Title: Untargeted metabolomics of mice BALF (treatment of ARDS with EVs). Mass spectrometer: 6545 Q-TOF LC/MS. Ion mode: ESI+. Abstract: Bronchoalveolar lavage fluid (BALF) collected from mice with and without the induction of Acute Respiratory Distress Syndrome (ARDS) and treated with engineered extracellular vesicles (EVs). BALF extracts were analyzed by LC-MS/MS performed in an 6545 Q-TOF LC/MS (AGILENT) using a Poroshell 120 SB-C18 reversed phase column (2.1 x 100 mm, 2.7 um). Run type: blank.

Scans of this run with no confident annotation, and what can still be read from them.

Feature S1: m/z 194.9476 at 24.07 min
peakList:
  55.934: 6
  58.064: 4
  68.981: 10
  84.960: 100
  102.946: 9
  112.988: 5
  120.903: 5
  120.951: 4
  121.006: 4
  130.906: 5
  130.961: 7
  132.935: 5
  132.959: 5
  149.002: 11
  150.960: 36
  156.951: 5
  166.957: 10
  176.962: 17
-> Likely inorganic or metal-containing ion.

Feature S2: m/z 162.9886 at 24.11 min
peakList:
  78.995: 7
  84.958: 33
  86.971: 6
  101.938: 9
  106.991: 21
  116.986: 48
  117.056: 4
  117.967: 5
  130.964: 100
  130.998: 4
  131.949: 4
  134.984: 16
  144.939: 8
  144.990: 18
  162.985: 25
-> Likely inorganic or metal-containing ion.

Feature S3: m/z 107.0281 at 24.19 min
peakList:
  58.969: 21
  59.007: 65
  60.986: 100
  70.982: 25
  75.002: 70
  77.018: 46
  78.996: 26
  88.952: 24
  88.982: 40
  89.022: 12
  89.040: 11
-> Precursor loses C2H4 to 78.996, CH2O to 77.018, CH4O to 75.002, C2H6O to 60.986. No confident formula. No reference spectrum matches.

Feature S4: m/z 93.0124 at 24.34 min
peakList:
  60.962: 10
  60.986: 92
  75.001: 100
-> Likely formula CH4N2OS ([M+H]+, ion CH5N2OS+).
Candidates for CH4N2OS [M+H]+, with the chance of each: hydroxythiourea, NC(=S)NO, p=0.11; diazenyl-methyl-oxidosulfanium, C[S+]([O-])N=N, p=0.07; hydroxy (1E)-N-aminomethanimidothioate, NN=CSO, p=0.04; hydroxy carbamimidothioate, N=C(N)SO, p=0.03; methoxysulfanyldiazene, COSN=N, p=0.03; not listed, p=0.72

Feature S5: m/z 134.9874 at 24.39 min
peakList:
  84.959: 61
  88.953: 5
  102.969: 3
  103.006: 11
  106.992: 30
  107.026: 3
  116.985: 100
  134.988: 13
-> Likely inorganic or metal-containing ion.

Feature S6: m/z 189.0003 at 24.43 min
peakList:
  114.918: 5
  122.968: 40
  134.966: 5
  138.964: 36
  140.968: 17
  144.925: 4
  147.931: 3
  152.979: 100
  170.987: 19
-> Likely metal adduct ion.

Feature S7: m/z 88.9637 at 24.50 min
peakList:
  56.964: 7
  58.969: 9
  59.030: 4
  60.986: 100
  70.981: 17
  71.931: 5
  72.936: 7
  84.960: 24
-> Likely inorganic or metal-containing ion.

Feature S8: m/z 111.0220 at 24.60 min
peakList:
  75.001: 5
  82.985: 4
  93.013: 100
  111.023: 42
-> Tentative composition CH7N2O2S+. This scan alone may not settle the call.
